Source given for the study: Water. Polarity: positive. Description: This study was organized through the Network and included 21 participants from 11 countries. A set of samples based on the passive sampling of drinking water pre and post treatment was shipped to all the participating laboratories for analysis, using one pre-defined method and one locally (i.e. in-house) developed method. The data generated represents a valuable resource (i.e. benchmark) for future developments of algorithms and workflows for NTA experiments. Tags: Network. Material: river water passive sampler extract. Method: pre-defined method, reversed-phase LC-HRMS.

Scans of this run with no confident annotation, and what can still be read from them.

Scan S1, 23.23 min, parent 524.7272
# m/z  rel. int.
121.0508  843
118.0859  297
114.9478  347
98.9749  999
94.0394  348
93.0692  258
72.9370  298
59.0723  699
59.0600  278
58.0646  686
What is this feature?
By mass alone: 118.0859 C5H12NO2+, 59.0600 C2H7N2+. Formula: undetermined. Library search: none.

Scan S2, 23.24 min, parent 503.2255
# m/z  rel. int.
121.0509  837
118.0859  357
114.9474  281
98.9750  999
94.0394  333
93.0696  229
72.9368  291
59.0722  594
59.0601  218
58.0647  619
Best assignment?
By mass alone: 118.0859 C5H12NO2+, 93.0696 C7H9+, 59.0601 C2H7N2+. Formula: undetermined. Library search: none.

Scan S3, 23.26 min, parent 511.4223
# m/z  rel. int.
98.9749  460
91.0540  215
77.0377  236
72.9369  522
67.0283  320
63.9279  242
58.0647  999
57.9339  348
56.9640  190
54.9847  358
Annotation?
By mass alone: 91.0540 C7H7+, 58.0647 C3H8N+. Commonly read as 91.0540 (benzyl or tropylium), though other structures fit. Formula: undetermined. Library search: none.

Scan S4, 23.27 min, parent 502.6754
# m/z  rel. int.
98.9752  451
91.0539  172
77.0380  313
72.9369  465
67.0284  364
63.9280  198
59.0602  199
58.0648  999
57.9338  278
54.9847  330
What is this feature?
By mass alone: 91.0539 C7H7+, 59.0602 C2H7N2+, 58.0648 C3H8N+. Commonly read as 91.0539 (benzyl or tropylium), though other structures fit. Formula: undetermined. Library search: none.

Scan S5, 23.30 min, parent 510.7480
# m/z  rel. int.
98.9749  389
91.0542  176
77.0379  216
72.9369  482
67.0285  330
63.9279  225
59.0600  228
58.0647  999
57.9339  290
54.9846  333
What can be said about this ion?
By mass alone: 91.0542 C7H7+, 59.0600 C2H7N2+, 58.0647 C3H8N+. Commonly read as 91.0542 (benzyl or tropylium), though other structures fit. Formula: undetermined. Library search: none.

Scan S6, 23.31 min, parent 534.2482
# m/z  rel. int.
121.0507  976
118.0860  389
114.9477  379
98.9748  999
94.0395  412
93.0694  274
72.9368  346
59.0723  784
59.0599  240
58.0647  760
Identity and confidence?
By mass alone: 118.0860 C5H12NO2+. Formula: undetermined. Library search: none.

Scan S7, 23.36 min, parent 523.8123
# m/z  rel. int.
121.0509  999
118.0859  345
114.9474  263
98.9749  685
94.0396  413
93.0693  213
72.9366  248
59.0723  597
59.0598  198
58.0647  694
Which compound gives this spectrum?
By mass alone: 118.0859 C5H12NO2+, 94.0396 C4H4N3+. Formula: undetermined. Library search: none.

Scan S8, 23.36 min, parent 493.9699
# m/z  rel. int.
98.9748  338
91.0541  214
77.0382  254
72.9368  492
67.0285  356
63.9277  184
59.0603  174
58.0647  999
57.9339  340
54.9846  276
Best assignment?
By mass alone: 91.0541 C7H7+, 77.0382 C6H5+, 59.0603 C2H7N2+, 58.0647 C3H8N+. Commonly read as 91.0541 (benzyl or tropylium), though other structures fit. Formula: undetermined. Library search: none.
